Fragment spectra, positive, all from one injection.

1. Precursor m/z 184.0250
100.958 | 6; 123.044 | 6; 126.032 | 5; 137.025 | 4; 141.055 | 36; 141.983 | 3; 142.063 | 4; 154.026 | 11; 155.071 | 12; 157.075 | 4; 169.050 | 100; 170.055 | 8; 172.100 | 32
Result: No confident match or formula. RT = 3.6 min

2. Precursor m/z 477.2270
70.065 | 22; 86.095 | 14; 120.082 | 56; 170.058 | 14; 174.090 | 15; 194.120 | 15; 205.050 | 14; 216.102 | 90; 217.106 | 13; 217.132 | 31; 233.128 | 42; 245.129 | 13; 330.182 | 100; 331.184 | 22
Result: Small ions: 70.065 C4H8N+. RT = 3.6 min

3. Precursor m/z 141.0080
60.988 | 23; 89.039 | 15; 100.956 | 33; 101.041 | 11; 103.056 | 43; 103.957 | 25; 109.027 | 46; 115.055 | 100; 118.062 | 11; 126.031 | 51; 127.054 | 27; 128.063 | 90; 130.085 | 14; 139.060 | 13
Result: Unknown. RT = 3.6 min

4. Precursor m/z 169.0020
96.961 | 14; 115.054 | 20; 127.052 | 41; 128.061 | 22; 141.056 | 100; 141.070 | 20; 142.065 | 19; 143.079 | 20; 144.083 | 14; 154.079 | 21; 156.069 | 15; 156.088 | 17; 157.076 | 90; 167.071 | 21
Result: No annotation. RT = 3.6 min

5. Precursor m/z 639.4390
86.097 | 42 = C5H12N+; 120.082 | 40; 155.081 | 36 = C7H11N2O2+; 185.168 | 25; 213.158 | 20; 219.151 | 23; 227.177 | 15; 233.165 | 36 = C14H21N2O+; 240.173 | 17; 261.163 | 19 = C20H21+; 268.166 | 24; 354.238 | 15; 427.293 | 100 = C23H41NO6+•; 428.294 | 29
Result: Ion formula probably C38H59N2O6+. Estimated probability 0.57. RT = 3.7 min

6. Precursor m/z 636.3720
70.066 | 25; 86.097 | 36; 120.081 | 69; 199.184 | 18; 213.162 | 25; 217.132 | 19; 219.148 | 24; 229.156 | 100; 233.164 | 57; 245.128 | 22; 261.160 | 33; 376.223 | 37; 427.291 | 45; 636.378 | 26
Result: Small ions: 120.081 C8H10N+, 86.097 C5H12N+, 70.066 C4H8N+. RT = 3.7 min

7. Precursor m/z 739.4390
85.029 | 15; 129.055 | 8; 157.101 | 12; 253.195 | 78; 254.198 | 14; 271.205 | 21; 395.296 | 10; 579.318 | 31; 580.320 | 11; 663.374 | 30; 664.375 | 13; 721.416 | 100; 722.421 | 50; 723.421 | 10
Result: Small ions: 157.101 C12H13+, 129.055 C6H9O3+, 85.029 C4H5O2+. RT = 3.7 min

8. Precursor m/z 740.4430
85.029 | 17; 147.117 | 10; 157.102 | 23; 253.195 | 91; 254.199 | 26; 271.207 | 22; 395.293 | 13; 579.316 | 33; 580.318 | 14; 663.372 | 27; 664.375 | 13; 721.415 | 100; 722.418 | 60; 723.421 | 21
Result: Small ions: 157.102 C12H13+, 147.117 C11H15+, 85.029 C4H5O2+. RT = 3.7 min

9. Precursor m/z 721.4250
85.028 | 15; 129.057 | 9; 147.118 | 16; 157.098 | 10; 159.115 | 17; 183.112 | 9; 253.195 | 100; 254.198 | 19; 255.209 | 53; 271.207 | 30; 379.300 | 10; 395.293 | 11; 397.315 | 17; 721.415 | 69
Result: Unassigned. RT = 3.7 min

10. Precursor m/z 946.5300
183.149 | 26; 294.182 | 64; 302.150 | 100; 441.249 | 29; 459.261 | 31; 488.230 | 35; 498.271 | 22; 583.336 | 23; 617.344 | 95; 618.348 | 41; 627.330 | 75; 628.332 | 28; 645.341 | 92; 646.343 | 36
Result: Unassigned. RT = 3.7 min

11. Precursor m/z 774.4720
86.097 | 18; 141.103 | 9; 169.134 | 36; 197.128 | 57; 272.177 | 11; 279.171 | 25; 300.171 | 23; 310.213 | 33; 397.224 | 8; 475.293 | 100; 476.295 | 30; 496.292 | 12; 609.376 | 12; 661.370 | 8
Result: Small ions: 169.134 C9H17N2O+, 86.097 C5H12N+. RT = 3.7 min

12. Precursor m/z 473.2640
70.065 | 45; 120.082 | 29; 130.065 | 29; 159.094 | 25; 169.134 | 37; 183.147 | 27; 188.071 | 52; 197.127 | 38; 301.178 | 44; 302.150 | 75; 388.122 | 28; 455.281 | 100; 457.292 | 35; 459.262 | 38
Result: Small ions: 169.134 C9H17N2O+, 130.065 C9H8N+, 70.065 C4H8N+. RT = 3.7 min

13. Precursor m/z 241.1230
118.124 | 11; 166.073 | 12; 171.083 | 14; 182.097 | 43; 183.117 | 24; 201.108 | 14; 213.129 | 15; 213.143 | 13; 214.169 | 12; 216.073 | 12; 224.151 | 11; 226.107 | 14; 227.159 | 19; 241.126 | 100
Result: Mass differences fit CO to 213.129. Small ions: 118.124 C6H16NO+. RT = 3.7 min

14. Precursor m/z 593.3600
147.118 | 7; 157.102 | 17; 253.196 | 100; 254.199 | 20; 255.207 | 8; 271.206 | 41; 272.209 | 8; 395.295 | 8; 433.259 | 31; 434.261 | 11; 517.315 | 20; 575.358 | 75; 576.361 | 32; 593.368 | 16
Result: Small ions: 157.102 C12H13+, 147.118 C11H15+. RT = 3.7 min

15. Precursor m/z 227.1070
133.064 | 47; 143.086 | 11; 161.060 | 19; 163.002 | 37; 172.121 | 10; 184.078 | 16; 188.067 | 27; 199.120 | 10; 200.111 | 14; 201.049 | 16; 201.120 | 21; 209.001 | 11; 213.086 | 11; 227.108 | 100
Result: Small ions: 143.086 C11H11+. RT = 3.7 min

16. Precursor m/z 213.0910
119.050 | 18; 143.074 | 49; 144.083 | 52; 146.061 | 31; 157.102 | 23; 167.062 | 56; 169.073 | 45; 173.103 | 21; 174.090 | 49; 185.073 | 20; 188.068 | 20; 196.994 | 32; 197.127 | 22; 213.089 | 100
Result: Small ions: 157.102 C12H13+. RT = 3.8 min

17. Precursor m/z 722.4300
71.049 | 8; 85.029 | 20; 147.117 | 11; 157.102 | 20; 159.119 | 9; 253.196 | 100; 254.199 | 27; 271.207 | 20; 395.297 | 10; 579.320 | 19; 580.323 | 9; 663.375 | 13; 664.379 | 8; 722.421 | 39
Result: Small ions: 157.102 C12H13+, 147.117 C11H15+, 85.029 C4H5O2+, 71.049 C4H7O+. RT = 3.8 min

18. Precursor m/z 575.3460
133.103 | 8; 145.102 | 6 = C11H13+; 147.118 | 9 = C11H15+; 157.102 | 20 = C12H13+; 158.104 | 6; 161.131 | 6; 171.117 | 7 = C13H15+; 253.195 | 100 = C19H25+; 254.199 | 20; 271.206 | 27 = C19H27O+; 272.208 | 6; 395.295 | 7 = C27H39O2+; 433.258 | 19; 517.312 | 7
Result: Ion formula probably C30H47N4O7+. Estimated probability 0.58. RT = 3.8 min

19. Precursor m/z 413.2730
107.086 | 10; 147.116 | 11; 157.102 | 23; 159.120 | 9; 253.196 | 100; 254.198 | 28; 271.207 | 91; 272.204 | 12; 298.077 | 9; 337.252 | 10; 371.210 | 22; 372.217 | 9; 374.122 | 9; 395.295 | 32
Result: Small ions: 157.102 C12H13+, 147.116 C11H15+, 107.086 C8H11+. RT = 3.8 min

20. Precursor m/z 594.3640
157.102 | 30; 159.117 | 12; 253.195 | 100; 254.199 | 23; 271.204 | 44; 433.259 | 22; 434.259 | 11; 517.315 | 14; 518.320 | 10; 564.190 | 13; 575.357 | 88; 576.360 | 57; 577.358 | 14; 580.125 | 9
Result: Small ions: 159.117 C12H15+, 157.102 C12H13+. RT = 3.8 min

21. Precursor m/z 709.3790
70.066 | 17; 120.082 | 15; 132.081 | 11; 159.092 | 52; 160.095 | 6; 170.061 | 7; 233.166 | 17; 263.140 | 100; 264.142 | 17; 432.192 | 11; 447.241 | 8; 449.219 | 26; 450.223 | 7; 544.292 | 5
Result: Small ions: 159.092 C10H11N2+, 132.081 C9H10N+, 70.066 C4H8N+. RT = 3.8 min

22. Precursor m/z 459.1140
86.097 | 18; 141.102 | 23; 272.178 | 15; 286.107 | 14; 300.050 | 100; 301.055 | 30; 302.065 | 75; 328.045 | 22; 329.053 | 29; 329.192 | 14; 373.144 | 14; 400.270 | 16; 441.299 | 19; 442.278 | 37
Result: Small ions: 86.097 C5H12N+. RT = 3.8 min

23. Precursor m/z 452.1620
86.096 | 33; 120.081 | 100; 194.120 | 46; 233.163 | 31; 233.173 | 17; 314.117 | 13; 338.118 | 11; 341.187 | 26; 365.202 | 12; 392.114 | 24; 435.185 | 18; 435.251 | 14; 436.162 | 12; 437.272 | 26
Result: Small ions: 120.081 C8H10N+, 86.096 C5H12N+. RT = 3.8 min

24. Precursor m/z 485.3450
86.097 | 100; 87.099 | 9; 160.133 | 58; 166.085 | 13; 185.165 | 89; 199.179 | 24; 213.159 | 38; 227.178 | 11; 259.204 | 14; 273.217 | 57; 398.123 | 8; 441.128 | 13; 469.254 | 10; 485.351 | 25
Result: Small ions: 86.097 C5H12N+. RT = 3.8 min

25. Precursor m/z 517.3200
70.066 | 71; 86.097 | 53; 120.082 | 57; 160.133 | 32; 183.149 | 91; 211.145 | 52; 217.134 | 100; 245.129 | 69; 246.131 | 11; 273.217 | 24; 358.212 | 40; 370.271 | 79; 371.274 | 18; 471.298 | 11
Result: Small ions: 120.082 C8H10N+, 86.097 C5H12N+, 70.066 C4H8N+. RT = 3.8 min

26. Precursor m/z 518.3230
70.065 | 78 = C4H8N+; 86.097 | 63 = C5H12N+; 120.081 | 63 = C8H10N+; 160.133 | 29 = C8H18NO2+; 183.149 | 100 = C10H19N2O+; 184.152 | 16; 211.145 | 49 = C11H19N2O2+; 217.134 | 89 = C13H17N2O+; 218.136 | 15; 245.129 | 69 = C14H17N2O2+; 273.217 | 24 = C14H29N2O3+; 358.212 | 40 = C20H28N3O3+; 370.271 | 68 = C19H36N3O4+; 371.273 | 19
Result: C28H44N3O6+; most likely C28H43N3O6 as [M+H]+. No structure assigned. Estimated probability 0.80. RT = 3.8 min

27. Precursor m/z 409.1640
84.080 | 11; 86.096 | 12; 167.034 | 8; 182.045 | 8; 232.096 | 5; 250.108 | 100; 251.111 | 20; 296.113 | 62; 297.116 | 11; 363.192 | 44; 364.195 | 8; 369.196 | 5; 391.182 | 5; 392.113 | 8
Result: Small ions: 86.096 C5H12N+, 84.080 C5H10N+. RT = 3.8 min

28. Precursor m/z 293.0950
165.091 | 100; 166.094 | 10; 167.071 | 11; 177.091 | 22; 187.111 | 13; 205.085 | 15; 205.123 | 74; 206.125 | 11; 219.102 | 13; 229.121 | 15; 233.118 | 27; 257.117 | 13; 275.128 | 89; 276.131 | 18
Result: Mass differences fit HCl to 257.117. RT = 3.8 min

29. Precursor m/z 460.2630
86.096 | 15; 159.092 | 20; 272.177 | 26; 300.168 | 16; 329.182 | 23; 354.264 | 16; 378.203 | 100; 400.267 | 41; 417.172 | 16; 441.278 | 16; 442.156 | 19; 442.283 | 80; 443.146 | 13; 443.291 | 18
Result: Small ions: 159.092 C10H11N2+, 86.096 C5H12N+. RT = 3.8 min

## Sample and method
Organism: Lecanicillium psalliotae
Acquired on: Xevo TQ MS
Study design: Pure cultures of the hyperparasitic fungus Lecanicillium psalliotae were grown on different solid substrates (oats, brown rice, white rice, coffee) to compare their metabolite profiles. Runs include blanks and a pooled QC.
Sample metadata: medium: oats; strain: H35
Title: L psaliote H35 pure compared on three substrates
